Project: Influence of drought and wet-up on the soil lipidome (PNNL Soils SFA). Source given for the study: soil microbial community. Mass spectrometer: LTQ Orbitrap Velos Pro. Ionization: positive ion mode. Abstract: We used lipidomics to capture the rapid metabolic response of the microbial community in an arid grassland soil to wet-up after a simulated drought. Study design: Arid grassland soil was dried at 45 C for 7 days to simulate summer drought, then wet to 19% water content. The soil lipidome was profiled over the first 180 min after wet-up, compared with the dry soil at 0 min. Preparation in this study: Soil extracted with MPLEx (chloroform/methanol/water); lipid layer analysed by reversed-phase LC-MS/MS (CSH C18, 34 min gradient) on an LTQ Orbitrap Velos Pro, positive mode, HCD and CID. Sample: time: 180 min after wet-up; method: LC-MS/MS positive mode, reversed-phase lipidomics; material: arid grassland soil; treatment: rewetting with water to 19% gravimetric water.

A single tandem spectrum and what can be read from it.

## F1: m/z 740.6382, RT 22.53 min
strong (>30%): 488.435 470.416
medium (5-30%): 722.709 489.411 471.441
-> Ion formula C44H86NO7+; adduct and structure open. This scan alone may not settle the call.
